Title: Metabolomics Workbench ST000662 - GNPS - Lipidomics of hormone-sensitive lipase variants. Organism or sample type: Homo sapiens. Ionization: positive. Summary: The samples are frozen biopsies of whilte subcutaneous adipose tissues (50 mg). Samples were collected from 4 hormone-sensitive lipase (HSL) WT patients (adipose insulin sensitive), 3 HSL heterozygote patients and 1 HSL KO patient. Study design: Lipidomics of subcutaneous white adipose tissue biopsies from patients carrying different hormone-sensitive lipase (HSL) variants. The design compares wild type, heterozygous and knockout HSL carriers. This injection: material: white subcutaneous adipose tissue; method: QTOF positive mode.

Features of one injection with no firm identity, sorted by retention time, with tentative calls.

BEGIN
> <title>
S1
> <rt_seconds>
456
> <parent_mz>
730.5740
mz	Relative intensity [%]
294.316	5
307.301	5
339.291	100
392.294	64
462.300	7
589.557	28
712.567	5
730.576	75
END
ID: A weak lead: PE O-36:2, C41H80NO7P, [M+H]+. Confidence 0.55.
Peaks: m/z 294.316 C20H40N+; m/z 307.301 C21H39O+; m/z 339.291 C21H39O3+; m/z 462.300 C23H45NO6P+; m/z 589.557 C39H73O3+ loss of C2H8NO4P; m/z 712.567 C41H79NO6P+ loss of H2O; m/z 730.576 C41H81NO7P+ (precursor)

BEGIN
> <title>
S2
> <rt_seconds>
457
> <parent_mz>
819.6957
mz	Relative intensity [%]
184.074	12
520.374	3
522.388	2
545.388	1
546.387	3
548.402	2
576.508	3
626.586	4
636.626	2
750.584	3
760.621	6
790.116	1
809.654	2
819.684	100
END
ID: Likely the lipid PC O-38:1 (C46H92NO7P, [M+NH4]+). Confidence 0.72.
Peaks: m/z 184.074 C5H15NO4P+; m/z 520.374 C27H55NO6P+; m/z 760.621 C43H87NO7P+ loss of C3H9N

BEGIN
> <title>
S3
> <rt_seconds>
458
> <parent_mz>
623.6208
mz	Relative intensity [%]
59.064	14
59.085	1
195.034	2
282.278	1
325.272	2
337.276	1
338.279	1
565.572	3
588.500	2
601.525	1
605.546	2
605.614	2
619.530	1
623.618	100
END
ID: Losses from the precursor: H2O to 605.614. Low-mass fragments fit 59.085 C4H11+.

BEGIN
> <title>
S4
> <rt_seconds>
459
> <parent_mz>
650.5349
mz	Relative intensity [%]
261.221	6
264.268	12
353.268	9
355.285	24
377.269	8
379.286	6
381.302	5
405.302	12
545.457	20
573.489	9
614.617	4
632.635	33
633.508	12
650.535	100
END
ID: Tentative composition C39H72NO6+. Likely class: Glycerolipids. Confidence 0.80.
Peaks: m/z 261.221 C18H29O+; m/z 264.268 C18H34N+; m/z 353.268 C21H37O4+; m/z 355.285 C21H39O4+; m/z 377.269 C23H37O4+; m/z 379.286 C23H39O4+; m/z 381.302 C23H41O4+; m/z 405.302 C25H41O4+; m/z 545.457 C35H61O4+ loss of C4H11NO2; m/z 573.489 C37H65O4+ loss of C2H7NO2; m/z 633.508 C39H69O6+ loss of NH3; m/z 650.535 C39H72NO6+ (precursor)

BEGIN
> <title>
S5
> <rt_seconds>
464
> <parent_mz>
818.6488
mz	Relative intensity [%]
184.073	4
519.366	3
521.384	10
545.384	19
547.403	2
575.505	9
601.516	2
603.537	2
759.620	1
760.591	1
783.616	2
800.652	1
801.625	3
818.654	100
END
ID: Losses from the precursor: NH3 to 801.625, H2O + NH3 to 783.616.

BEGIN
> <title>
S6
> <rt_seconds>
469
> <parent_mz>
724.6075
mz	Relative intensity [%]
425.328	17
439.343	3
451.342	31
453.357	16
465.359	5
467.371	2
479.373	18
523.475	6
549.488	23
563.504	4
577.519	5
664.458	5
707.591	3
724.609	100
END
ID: Tentative composition C43H82NO7+.
Peaks: m/z 425.328 C25H45O5+; m/z 439.343 C26H47O5+; m/z 451.342 C27H47O5+; m/z 453.357 C27H49O5+; m/z 465.359 C28H49O5+; m/z 479.373 C29H51O5+; m/z 523.475 C33H63O4+; m/z 549.488 C35H65O4+ loss of C8H17NO3; m/z 563.504 C36H67O4+ loss of C7H15NO3; m/z 577.519 C37H69O4+ loss of C6H13NO3; m/z 724.609 C43H82NO7+ (precursor)

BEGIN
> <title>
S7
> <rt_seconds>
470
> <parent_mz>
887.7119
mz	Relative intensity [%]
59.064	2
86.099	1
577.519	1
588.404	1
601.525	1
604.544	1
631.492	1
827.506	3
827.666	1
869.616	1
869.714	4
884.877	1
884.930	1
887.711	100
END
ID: Tentative composition C53H95N2O8+. Another ion of the same compound would help confirm this.

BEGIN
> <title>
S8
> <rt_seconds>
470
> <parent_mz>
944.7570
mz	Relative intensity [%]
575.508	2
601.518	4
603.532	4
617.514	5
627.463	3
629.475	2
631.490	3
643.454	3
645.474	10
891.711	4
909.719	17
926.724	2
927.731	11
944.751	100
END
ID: Tentative composition C57H102NO9+.
Peaks: m/z 601.518 C39H69O4+; m/z 603.532 C39H71O4+; m/z 617.514 C39H69O5+; m/z 627.463 C39H63O6+; m/z 629.475 C39H65O6+; m/z 631.490 C39H67O6+; m/z 643.454 C39H63O7+; m/z 645.474 C39H65O7+; m/z 891.711 C57H95O7+ loss of 2 H2O + NH3; m/z 909.719 C57H97O8+ loss of H2O + NH3; m/z 926.724 C57H98O9+•; m/z 927.731 C57H99O9+ loss of NH3; m/z 944.751 C57H102NO9+ (precursor)

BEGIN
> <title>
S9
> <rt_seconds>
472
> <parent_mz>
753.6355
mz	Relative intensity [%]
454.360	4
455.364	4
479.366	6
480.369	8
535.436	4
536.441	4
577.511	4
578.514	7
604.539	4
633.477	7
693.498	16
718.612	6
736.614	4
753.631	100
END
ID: Tentative composition C44H85N2O7+. Another ion of the same compound would help confirm this.

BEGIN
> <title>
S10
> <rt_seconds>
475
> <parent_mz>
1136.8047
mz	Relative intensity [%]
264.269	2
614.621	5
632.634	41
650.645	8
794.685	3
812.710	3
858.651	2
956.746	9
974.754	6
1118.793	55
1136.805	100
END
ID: Likely formula C60H113NO18 ([M+H]+, ion C60H114NO18+). Likely class: Sphingolipids. Confidence 0.97.
Possible structures for C60H113NO18 [M+H]+ (probability): CCCCCCCCCCCCCC=CC(O)C(COC1OC(COC2OC(CO)C(OC3OC(CO)C(O)C(O)C3O)C(O)C2O)C(O)C(O)C1O)NC(=O)CCCCCCCCCCCCCCCCCCCCCCC 0.23; CCCCCCCCCCCCCC=CC(O)C(COC1OC(CO)C(O)C(OC2OC(CO)C(O)C(O)C2O)C1OC1OC(CO)C(O)C(O)C1O)NC(=O)CCCCCCCCCCCCCCCCCCCCCCC 0.12; CCCCCCCCCCCCCC=CC(O)C(COC1OC(CO)C(OC2OC(CO)C(OC3OC(CO)C(O)C(O)C3O)C(O)C2O)C(O)C1O)NC(=O)CCCCCCCCCCCCCCCCCCCCCCC 0.12; iGb3Cer d18:1/24:0, CCCCCCCCCCCCCC=CC(O)C(COC1OC(CO)C(OC2OC(CO)C(O)C(OC3OC(CO)C(O)C(O)C3O)C2O)C(O)C1O)NC(=O)CCCCCCCCCCCCCCCCCCCCCCC 0.05; not listed 0.48
Peaks: m/z 264.269 C18H34N+; m/z 632.634 C42H82NO2+; m/z 650.645 C42H84NO3+; m/z 794.685 C48H92NO7+; m/z 858.651 C44H92NO14+; m/z 956.746 C54H102NO12+ loss of C6H12O6; m/z 974.754 C54H104NO13+ loss of C6H10O5; m/z 1118.793 C60H112NO17+ loss of H2O; m/z 1136.805 C60H114NO18+ (precursor)

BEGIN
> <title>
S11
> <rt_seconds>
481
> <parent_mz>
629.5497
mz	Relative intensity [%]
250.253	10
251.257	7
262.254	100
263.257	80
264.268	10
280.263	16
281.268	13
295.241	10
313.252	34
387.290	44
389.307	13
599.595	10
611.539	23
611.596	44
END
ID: The ion is C41H73O4+.

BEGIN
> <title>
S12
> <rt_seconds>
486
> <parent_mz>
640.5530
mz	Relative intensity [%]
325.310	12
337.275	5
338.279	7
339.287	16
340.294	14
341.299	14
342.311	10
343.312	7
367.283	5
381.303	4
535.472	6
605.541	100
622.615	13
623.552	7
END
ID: Tentative composition C38H74NO6+. Confidence 0.68.
Peaks: m/z 325.310 C21H41O2+; m/z 337.275 C21H37O3+; m/z 367.283 C22H39O4+; m/z 535.472 C34H63O4+ loss of C4H11NO2; m/z 605.541 C38H71NO4+•

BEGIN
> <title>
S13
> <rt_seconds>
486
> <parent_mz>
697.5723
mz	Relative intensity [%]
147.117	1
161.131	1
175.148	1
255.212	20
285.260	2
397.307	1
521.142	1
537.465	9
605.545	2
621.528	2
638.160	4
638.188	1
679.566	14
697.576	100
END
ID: Tentative composition C45H77O5+. Confidence 0.70.
Peaks: m/z 147.117 C11H15+; m/z 255.212 C19H27+; m/z 285.260 C21H33+; m/z 537.465 C37H61O2+ loss of C8H16O3; m/z 621.528 C42H69O3+ loss of C3H8O2; m/z 679.566 C45H75O4+ loss of H2O; m/z 697.576 C45H77O5+ (precursor)

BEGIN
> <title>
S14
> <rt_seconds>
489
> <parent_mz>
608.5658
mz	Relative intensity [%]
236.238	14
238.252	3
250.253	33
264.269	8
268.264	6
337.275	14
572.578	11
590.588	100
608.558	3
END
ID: The ion is C38H74NO4+. Much of the strong signal is not assigned to this ion.

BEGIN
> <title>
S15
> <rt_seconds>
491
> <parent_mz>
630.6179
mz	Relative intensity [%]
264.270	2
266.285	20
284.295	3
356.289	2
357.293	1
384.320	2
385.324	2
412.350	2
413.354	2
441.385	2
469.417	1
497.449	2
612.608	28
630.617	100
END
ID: [M+H]+ of C42H79NO2; probably N-(3-hydroxyoctadec-4-en-2-yl)tetracosa-2,4-dienamide, CCCCCCCCCCCCCC=CC(O)C(C)NC(=O)C=CC=CCCCCCCCCCCCCCCCCCCC or a near isomer. Confidence 0.72.
Possible structures for C42H79NO2 [M+H]+ (probability): N-(3-hydroxyoctadec-4-en-2-yl)tetracosa-2,4-dienamide, CCCCCCCCCCCCCC=CC(O)C(C)NC(=O)C=CC=CCCCCCCCCCCCCCCCCCCC 0.72; not listed 0.28
Peaks: m/z 264.270 C18H34N+; m/z 266.285 C18H36N+; m/z 284.295 C18H38NO+; m/z 612.608 C42H78NO+ loss of H2O; m/z 630.617 C42H80NO2+ (precursor)

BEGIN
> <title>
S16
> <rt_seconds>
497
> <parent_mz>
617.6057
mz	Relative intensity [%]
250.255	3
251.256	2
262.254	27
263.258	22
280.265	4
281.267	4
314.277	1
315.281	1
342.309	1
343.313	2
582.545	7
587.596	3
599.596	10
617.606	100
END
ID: Losses from the precursor: H2O to 599.596, CH2O to 587.596.

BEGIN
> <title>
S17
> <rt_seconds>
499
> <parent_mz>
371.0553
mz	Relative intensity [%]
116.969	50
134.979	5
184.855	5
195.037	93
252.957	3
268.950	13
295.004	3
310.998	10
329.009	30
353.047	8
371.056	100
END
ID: Likely metal adduct ion. Confidence 0.78.

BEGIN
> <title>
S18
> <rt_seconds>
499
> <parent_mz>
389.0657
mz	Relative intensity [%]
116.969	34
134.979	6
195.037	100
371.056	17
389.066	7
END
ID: The ion at 195.037 would be the monomer if this is a proton-bound dimer. Losses from the precursor: H2O to 371.056. Tentative formulas, best first: C19H13F3N2O2P+, score 0.83. Top candidate: [M+H]+ of C19H12F3N2O2P.

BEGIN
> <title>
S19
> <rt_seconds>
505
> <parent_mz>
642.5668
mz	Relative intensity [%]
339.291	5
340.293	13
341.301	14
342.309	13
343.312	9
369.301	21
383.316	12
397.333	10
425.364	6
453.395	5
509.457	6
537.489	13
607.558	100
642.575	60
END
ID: Tentative formulas, best first: C38H76NO6+, score 0.48.

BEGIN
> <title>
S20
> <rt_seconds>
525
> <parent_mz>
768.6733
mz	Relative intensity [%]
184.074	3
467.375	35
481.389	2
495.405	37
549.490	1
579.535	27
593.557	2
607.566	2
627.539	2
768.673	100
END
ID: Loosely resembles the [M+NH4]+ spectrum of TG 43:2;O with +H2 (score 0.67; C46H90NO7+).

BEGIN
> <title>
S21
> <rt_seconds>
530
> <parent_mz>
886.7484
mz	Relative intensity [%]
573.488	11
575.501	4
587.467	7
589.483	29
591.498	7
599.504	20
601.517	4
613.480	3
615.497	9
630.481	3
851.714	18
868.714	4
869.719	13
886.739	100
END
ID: Losses from the precursor: NH3 to 869.719, H2O + NH3 to 851.714.

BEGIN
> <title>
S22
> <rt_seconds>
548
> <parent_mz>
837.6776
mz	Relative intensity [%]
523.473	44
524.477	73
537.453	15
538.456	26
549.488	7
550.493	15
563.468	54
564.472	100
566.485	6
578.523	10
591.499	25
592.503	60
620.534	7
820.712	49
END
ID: Tentative composition C53H90NO6+. The selected precursor is its M+1 isotope peak.

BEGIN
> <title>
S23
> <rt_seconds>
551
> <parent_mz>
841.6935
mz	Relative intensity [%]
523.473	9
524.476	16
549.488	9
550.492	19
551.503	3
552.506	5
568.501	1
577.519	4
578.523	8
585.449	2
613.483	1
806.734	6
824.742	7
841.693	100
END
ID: Tentative composition C51H94NaO7+.
Peaks: m/z 585.449 C35H62NaO5+; m/z 613.483 C37H66NaO5+; m/z 841.693 C51H94NaO7+ (precursor)

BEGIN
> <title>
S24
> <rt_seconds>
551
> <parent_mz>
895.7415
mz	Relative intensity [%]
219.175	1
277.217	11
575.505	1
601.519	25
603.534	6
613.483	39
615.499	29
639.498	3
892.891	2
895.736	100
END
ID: Tentative composition C55H100NaO7+.
Peaks: m/z 277.217 C18H29O2+; m/z 639.498 C39H68NaO5+; m/z 895.736 C55H100NaO7+ (precursor)

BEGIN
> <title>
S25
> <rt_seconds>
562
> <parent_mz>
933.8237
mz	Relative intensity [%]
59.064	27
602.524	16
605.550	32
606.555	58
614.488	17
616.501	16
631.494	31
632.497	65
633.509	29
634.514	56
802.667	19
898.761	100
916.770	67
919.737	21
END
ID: The ion is C57H109N2O7+. Another ion of the same compound would help confirm this.

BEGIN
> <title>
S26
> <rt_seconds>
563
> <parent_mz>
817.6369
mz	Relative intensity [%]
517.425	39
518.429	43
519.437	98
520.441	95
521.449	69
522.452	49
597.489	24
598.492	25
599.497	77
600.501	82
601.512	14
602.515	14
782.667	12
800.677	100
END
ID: Tentative composition C51H86NaO6+. Another ion of the same compound would help confirm this.

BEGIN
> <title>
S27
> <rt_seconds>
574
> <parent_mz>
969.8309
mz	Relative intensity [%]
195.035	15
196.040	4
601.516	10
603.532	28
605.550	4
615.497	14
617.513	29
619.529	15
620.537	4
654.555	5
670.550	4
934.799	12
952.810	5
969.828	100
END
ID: Losses from the precursor: NH3 to 952.810, H2O + NH3 to 934.799.

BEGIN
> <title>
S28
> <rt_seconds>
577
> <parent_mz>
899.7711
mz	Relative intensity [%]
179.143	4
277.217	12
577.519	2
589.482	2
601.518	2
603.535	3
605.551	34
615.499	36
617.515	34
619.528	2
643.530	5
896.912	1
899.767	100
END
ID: Tentative composition C57H103O7+.
Peaks: m/z 179.143 C12H19O+; m/z 277.217 C18H29O2+; m/z 577.519 C37H69O4+; m/z 589.482 C37H65O5+; m/z 601.518 C39H69O4+; m/z 603.535 C39H71O4+; m/z 605.551 C39H73O4+; m/z 615.499 C39H67O5+; m/z 617.515 C39H69O5+; m/z 619.528 C39H71O5+; m/z 643.530 C41H71O5+; m/z 899.767 C57H103O7+ (precursor)

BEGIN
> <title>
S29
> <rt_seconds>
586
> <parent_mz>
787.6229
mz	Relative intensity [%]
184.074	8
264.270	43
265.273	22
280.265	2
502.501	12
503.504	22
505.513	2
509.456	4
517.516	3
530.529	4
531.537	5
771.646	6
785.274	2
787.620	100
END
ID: Tentative composition C47H88KO6+. Another ion of the same compound would help confirm this.
